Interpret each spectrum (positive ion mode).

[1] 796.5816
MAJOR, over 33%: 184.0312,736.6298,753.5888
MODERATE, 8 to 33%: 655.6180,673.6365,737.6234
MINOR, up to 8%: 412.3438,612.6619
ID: Ion formula probably C45H83NO8P+. This scan alone may not settle the call. Some main peaks are unassigned, so the spectrum may be mixed. RT 55.1 min.

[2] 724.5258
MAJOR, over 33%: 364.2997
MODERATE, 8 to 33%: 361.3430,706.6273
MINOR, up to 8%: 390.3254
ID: Ion formula probably C41H75NO7P+. (p = 0.79). RT 55.1 min.
Peaks: 364.2997 C26H38N+

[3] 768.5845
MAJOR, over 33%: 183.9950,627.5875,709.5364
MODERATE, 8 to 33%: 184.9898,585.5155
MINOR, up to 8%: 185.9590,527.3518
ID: A weak lead: PC 36:2, C44H84NO8P, [M+H-H2O]+. This scan alone may not settle the call. (p = 0.61). RT 55.1 min.
Peaks: 709.5364 C41H76NO6P+•

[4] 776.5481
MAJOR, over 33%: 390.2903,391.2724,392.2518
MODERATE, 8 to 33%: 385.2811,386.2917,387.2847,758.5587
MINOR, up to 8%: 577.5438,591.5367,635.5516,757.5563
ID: Ion formula probably C45H77NO7P+. The selected precursor is its M+2 isotope peak. (p = 0.80). RT 55.1 min.

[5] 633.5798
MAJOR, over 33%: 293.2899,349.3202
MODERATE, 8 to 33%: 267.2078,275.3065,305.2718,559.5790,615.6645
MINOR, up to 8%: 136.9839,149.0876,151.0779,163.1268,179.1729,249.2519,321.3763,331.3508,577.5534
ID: Ion formula probably C41H77O4+. RT 55.2 min.

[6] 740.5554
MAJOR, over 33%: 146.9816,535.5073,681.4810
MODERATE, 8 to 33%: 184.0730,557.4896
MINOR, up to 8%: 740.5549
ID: A weak lead: PC O-32:1, C40H80NO7P, [M+Na]+. (p = 0.55). RT 55.2 min.
Peaks: 146.9816 C2H5NaO4P+ | 681.4810 C37H71NaO7P+ (loss of C3H9N) | 740.5549 C40H80NNaO7P+ precursor

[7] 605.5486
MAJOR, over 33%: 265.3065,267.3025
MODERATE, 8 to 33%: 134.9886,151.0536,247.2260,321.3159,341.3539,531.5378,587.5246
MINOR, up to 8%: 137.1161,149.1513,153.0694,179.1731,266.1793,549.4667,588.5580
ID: Ion formula C39H73O4+; adduct and structure open. This scan alone may not settle the call. RT 55.3 min.

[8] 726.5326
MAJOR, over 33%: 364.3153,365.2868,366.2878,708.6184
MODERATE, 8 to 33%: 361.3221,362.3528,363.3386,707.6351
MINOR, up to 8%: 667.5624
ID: Ion formula probably C41H75NO7P+. The selected precursor is its M+2 isotope peak. RT 55.3 min.

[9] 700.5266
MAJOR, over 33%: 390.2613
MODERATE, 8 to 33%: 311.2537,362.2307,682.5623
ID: Ion formula probably C39H75NO7P+. RT 55.4 min.

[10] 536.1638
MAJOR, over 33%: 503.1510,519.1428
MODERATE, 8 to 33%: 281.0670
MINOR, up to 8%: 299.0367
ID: Likely siloxane background ion. This scan alone may not settle the call. (p = 0.93). RT 55.4 min.

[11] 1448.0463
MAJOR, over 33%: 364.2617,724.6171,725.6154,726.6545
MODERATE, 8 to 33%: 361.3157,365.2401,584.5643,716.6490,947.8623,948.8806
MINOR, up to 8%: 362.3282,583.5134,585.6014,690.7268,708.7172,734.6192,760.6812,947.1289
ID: Ion formula probably C82H149N2O14P2+. Another ion of the same compound would help confirm this. Some main peaks are unassigned, so the spectrum may be mixed. RT 55.5 min.

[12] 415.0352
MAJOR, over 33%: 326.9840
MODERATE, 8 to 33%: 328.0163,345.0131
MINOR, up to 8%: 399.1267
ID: Likely inorganic or metal-containing ion. This scan alone may not settle the call. (p = 0.78). RT 55.6 min.

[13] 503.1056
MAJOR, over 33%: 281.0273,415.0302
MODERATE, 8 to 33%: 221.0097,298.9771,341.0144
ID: Likely siloxane background ion. This scan alone may not settle the call. (p = 0.93). RT 55.6 min.

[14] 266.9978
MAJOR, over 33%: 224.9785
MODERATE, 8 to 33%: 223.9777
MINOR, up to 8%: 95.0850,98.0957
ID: Likely inorganic or metal-containing ion. This scan alone may not settle the call. (p = 0.78). RT 55.7 min.

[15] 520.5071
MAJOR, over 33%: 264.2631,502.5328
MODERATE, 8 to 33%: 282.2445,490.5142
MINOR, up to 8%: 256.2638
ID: Ion formula probably C34H66NO2+. This scan alone may not settle the call. Some main peaks are unassigned, so the spectrum may be mixed. RT 56.0 min.

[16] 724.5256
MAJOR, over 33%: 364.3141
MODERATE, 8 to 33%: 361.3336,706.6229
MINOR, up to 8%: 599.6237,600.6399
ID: Ion formula probably C41H75NO7P+. This scan alone may not settle the call. RT 56.0 min.

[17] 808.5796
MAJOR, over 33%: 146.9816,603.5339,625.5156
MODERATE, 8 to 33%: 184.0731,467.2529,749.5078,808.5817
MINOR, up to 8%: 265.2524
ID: A weak lead: PC 36:2, C44H84NO8P, [M+Na]+. This scan alone may not settle the call. (p = 0.66). RT 56.4 min.
Peaks: 146.9816 C2H5NaO4P+ | 265.2524 C18H33O+ | 467.2529 C23H41NaO6P+ | 749.5078 C41H75NaO8P+ (loss of C3H9N) | 808.5817 C44H84NNaO8P+ precursor

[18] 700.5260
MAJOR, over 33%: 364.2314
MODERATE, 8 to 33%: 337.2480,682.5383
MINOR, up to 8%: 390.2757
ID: Ion formula probably C39H75NO7P+. This scan alone may not settle the call. RT 56.4 min.

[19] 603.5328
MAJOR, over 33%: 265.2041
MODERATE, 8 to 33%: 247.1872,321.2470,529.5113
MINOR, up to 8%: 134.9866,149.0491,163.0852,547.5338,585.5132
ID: Ion formula C39H71O4+; adduct and structure open. This scan alone may not settle the call. RT 56.5 min.

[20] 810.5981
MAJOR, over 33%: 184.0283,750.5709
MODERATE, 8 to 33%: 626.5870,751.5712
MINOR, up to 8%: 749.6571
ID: Ion formula probably C46H85NO8P+. This scan alone may not settle the call. (p = 0.75). RT 56.6 min.
Peaks: 184.0283 C8H9O3P+• | 626.5870 C42H76NO2+

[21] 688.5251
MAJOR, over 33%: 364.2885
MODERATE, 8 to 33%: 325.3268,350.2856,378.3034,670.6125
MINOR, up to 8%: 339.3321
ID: Ion formula C38H75NO7P+; adduct and structure open. Likely class: Glycerophospholipids. This scan alone may not settle the call. (p = 0.98). RT 56.6 min.

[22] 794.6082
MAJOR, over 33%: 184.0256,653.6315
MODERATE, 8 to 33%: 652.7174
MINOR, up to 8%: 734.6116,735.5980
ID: Ion formula probably C46H85NO7P+. This scan alone may not settle the call. RT 56.6 min.

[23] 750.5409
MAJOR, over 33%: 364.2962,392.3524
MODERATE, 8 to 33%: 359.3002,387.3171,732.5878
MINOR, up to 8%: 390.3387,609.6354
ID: Likely the lipid PE 38:4 (C43H78NO8P, [M+H-H2O]+). (p = 0.74). RT 56.8 min.
Peaks: 364.2962 C19H43NO3P+ | 392.3524 C25H46NO2+

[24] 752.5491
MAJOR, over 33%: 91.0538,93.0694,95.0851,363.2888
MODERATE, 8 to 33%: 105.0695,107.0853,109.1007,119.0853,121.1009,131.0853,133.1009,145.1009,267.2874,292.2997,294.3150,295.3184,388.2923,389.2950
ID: Fragments with one fitting formula: 145.1009 C11H13+, 133.1009 C10H13+, 131.0853 C10H11+, 121.1009 C9H13+, 119.0853 C9H11+, 109.1007 C8H13+, 107.0853 C8H11+, 105.0695 C8H9+, 95.0851 C7H11+, 93.0694 C7H9+, 91.0538 C7H7+. RT 56.8 min.

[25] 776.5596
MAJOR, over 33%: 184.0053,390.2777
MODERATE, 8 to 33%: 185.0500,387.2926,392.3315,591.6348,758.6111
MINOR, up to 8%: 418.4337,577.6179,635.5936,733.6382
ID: Ion formula probably C45H79NO7P+. This scan alone may not settle the call. (p = 0.66). RT 57.2 min.
Peaks: 387.2926 C28H37N+• | 392.3315 C28H42N+

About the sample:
Organism or sample type: Homo sapiens
Instrument: LTQ Orbitrap Velos
This injection: method: lipidomics, positive mode; time: 0 hours; treatment: mock infection; material: Calu-3 2B4 cells
Study: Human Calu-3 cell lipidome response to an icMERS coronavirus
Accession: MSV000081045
